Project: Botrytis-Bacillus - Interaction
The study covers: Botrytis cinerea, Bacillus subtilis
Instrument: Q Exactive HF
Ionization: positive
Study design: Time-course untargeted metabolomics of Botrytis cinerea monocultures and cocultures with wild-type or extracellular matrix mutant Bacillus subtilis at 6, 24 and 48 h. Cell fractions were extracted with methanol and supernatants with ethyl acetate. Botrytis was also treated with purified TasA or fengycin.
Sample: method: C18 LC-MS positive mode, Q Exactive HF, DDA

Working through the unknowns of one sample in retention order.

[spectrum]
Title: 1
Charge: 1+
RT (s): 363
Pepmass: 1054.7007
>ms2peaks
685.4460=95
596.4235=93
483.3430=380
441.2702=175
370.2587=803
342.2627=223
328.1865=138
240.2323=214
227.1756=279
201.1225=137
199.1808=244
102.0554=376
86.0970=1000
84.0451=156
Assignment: [M+H]+ of C53H95N7O14; a weak lead is CCC(C)CCCCCCCCC(O)CC(=O)NC(CCC(=O)O)C(=O)NC(CC(C)C)C(=O)NC(CC(C)C)C(=O)NC(C(=O)NC(CC(=O)O)C(=O)NC(CC(C)C)C(=O)NC(CC(C)C)C(=O)O)C(C)C or something close to it. Class: Carboxylic acids and derivatives. Estimated probability 0.52.
Structure candidates for C53H95N7O14 [M+H]+, most likely first: CCC(C)CCCCCCCCC(O)CC(=O)NC(CCC(=O)O)C(=O)NC(CC(C)C)C(=O)NC(CC(C)C)C(=O)NC(C(=O)NC(CC(=O)O)C(=O)NC(CC(C)C)C(=O)NC(CC(C)C)C(=O)O)C(C)C 0.19 | CC(C)CCCCCCCCCC(O)CC(=O)NC(CCC(=O)O)C(=O)NC(CC(C)C)C(=O)NC(CC(C)C)C(=O)NC(C(=O)NC(CC(=O)O)C(=O)NC(CC(C)C)C(=O)NC(CC(C)C)C(=O)O)C(C)C 0.12 | Gageostatin B, CCC(C)CC(C)CCCCCC(O)CC(=O)NC(CCC(=O)O)C(=O)NC(CC(C)C)C(=O)NC(CC(C)C)C(=O)NC(C(=O)NC(CC(=O)O)C(=O)NC(CC(C)C)C(=O)NC(CC(C)C)C(=O)O)C(C)C 0.05 | something else 0.64
Annotated peaks: 84.0451 = C4H6NO+ | 86.0970 = C5H12N+ | 102.0554 = C4H8NO2+ | 199.1808 = C11H23N2O+ | 227.1756 = C12H23N2O2+ | 240.2323 = C15H30NO+ | 342.2627 = C15H32N7O2+ | 441.2702 = C20H41O10+ | 596.4235 = C27H58N5O9+ | 685.4460 = C39H61N2O8+

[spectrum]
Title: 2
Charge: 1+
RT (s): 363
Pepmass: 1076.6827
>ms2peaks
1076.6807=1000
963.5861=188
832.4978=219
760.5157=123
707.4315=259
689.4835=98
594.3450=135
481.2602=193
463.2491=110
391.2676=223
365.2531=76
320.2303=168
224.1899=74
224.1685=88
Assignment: [M+Na]+ of C53H95N7O14; a weak lead is CCC(C)CCCCCCCCC(O)CC(=O)NC(CCC(=O)O)C(=O)NC(CC(C)C)C(=O)NC(CC(C)C)C(=O)NC(C(=O)NC(CC(=O)O)C(=O)NC(CC(C)C)C(=O)NC(CC(C)C)C(=O)O)C(C)C or something close to it. Class: Carboxylic acids and derivatives. Estimated probability 0.51.
Structure candidates for C53H95N7O14 [M+Na]+, most likely first: CC(C)CCCCCCCCCC(O)CC(=O)NC(CCC(=O)O)C(=O)NC(CC(C)C)C(=O)NC(CC(C)C)C(=O)NC(C(=O)NC(CC(=O)O)C(=O)NC(CC(C)C)C(=O)NC(CC(C)C)C(=O)O)C(C)C 0.14 | CCC(C)CCCCCCCCC(O)CC(=O)NC(CCC(=O)O)C(=O)NC(CC(C)C)C(=O)NC(CC(C)C)C(=O)NC(C(=O)NC(CC(=O)O)C(=O)NC(CC(C)C)C(=O)NC(CC(C)C)C(=O)O)C(C)C 0.13 | Gageostatin B, CCC(C)CC(C)CCCCCC(O)CC(=O)NC(CCC(=O)O)C(=O)NC(CC(C)C)C(=O)NC(CC(C)C)C(=O)NC(C(=O)NC(CC(=O)O)C(=O)NC(CC(C)C)C(=O)NC(CC(C)C)C(=O)O)C(C)C 0.03 | something else 0.70
Annotated peaks: 320.2303 = C13H30N5O4+ | 365.2531 = C17H34N4NaO3+ | 391.2676 = C16H35N6O5+ | 963.5861 = C46H82N7NaO13+• | 1076.6807 = precursor

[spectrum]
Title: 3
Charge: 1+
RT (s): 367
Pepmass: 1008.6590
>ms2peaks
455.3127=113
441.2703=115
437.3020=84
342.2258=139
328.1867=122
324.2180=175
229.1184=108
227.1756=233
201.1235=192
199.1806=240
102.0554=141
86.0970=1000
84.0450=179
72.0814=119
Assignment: Likely formula C51H89N7O13 ([M+H]+, ion C51H90N7O13+). Class: Peptidomimetics. Estimated probability 0.99.
Structure candidates for C51H89N7O13 [M+H]+, most likely first: Surfactin A, CC(C)CCCCCCCC1CC(=O)NC(CCC(=O)O)C(=O)NC(CC(C)C)C(=O)NC(CC(C)C)C(=O)NC(C(C)C)C(=O)NC(CC(=O)O)C(=O)NC(CC(C)C)C(=O)NC(CC(C)C)C(=O)O1 0.30 | CCC(C)CCCCCCC1CC(=O)NC(CCC(=O)O)C(=O)NC(CC(C)C)C(=O)NC(CC(C)C)C(=O)NC(C(C)C)C(=O)NC(CC(=O)O)C(=O)NC(CC(C)C)C(=O)NC(C(C)CC)C(=O)O1 0.16 | CCC(C)CCCCCCC1CC(=O)NC(CCC(=O)O)C(=O)NC(CC(C)C)C(=O)NC(CC(C)C)C(=O)NC(C(C)C)C(=O)NC(CC(=O)O)C(=O)NC(CC(C)C)C(=O)NC(CC(C)C)C(=O)O1 0.16 | CCC(C)C1NC(=O)C(CC(C)C)NC(=O)C(CC(=O)O)NC(=O)C(C(C)C)NC(=O)C(CC(C)C)NC(=O)C(CC(C)C)NC(=O)C(CCC(=O)O)NC(=O)CC(CCCCCCCC(C)C)OC1=O 0.13 | something else 0.25
Annotated peaks: 72.0814 = C4H10N+ | 84.0450 = C4H6NO+ | 86.0970 = C5H12N+ | 102.0554 = C4H8NO2+ | 199.1806 = C11H23N2O+ | 201.1235 = C9H17N2O3+ | 227.1756 = C12H23N2O2+ | 229.1184 = C10H17N2O4+ | 324.2180 = C18H30NO4+ | 328.1867 = C15H26N3O5+ | 342.2258 = C14H28N7O3+ | 437.3020 = C24H41N2O5+ | 441.2703 = C20H41O10+

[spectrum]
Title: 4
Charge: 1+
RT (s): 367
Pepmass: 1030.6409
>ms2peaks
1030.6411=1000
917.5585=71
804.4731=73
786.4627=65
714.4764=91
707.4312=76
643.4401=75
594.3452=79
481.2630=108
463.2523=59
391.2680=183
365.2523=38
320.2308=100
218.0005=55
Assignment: Likely formula C51H89N7O13 ([M+Na]+, ion C51H89N7NaO13+). Estimated probability 0.98.
Structure candidates for C51H89N7O13 [M+Na]+, most likely first: CCC(C)C1NC(=O)C(CC(C)C)NC(=O)C(CC(=O)O)NC(=O)C(C(C)C)NC(=O)C(CC(C)C)NC(=O)C(CC(C)C)NC(=O)C(CCC(=O)O)NC(=O)CC(CCCCCCCC(C)C)OC1=O 0.10 | Gageostatin C, CCC(C)CC(C)CCCC=CC(=O)NC(CCC(=O)O)C(=O)NC(CC(C)C)C(=O)NC(CC(C)C)C(=O)NC(C(=O)NC(CC(=O)O)C(=O)NC(CC(C)C)C(=O)NC(CC(C)C)C(=O)O)C(C)C 0.09 | CCC(C)CCCCCCC1CC(=O)NC(CCC(=O)O)C(=O)NC(CC(C)C)C(=O)NC(CC(C)C)C(=O)NC(C(C)C)C(=O)NC(CC(=O)O)C(=O)NC(CC(C)C)C(=O)NC(C(C)CC)C(=O)O1 0.08 | Surfactin A, CC(C)CCCCCCCC1CC(=O)NC(CCC(=O)O)C(=O)NC(CC(C)C)C(=O)NC(CC(C)C)C(=O)NC(C(C)C)C(=O)NC(CC(=O)O)C(=O)NC(CC(C)C)C(=O)NC(CC(C)C)C(=O)O1 0.08 | CCC(C)CCCCCCC1CC(=O)NC(CCC(=O)O)C(=O)NC(CC(C)C)C(=O)NC(CC(C)C)C(=O)NC(C(C)C)C(=O)NC(CC(=O)O)C(=O)NC(CC(C)C)C(=O)NC(CC(C)C)C(=O)O1 0.05 | something else 0.60
Annotated peaks: 917.5585 = C45H78N6NaO12+ loss of C6H11NO | 1030.6411 = precursor

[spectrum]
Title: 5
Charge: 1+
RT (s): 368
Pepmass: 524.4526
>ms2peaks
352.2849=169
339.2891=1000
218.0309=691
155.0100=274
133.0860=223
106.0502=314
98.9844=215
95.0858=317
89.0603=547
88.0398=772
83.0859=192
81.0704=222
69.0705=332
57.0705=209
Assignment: The ion is C28H62NO7+. A better scan would help confirm this. Estimated probability 0.95.
Annotated peaks: 57.0705 = C4H9+ | 69.0705 = C5H9+ | 81.0704 = C6H9+ | 83.0859 = C6H11+ | 95.0858 = C7H11+

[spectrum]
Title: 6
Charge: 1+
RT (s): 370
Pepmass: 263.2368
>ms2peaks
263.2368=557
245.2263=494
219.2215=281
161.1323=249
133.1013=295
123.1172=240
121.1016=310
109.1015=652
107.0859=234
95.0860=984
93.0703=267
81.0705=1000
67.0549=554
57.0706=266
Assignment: The ion is C18H31O+. Class: Fatty Acyls. Estimated probability 1.00.
Annotated peaks: 57.0706 = C4H9+ | 67.0549 = C5H7+ loss of C13H24O | 81.0705 = C6H9+ loss of C12H22O | 93.0703 = C7H9+ loss of C11H22O | 95.0860 = C7H11+ loss of C11H20O | 107.0859 = C8H11+ loss of C10H20O | 109.1015 = C8H13+ loss of C10H18O | 121.1016 = C9H13+ loss of C9H18O | 123.1172 = C9H15+ loss of C9H16O | 133.1013 = C10H13+ loss of C8H18O | 161.1323 = C12H17+ loss of C6H14O | 245.2263 = C18H29+ loss of H2O | 263.2368 = precursor

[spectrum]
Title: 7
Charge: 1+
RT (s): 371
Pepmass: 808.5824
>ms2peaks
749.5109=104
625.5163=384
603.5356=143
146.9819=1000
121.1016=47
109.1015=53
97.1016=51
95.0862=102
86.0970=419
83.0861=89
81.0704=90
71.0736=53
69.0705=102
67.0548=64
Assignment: Likely formula C44H84NO8P ([M+Na]+, ion C44H84NNaO8P+). Class: Glycerophospholipids. Estimated probability 0.82.
Annotated peaks: 67.0548 = C5H7+ | 69.0705 = C5H9+ | 81.0704 = C6H9+ | 83.0861 = C6H11+ | 86.0970 = C5H12N+ | 95.0862 = C7H11+ | 97.1016 = C7H13+ | 109.1015 = C8H13+ | 121.1016 = C9H13+ | 146.9819 = C2H5NaO4P+ | 625.5163 = C39H70NaO4+ loss of C5H14NO4P | 749.5109 = C41H75NaO8P+ loss of C3H9N

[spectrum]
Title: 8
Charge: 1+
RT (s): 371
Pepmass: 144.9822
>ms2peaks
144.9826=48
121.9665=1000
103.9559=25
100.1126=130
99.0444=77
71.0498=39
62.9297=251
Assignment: Reads as inorganic or metal-containing ion. Estimated probability 0.80.
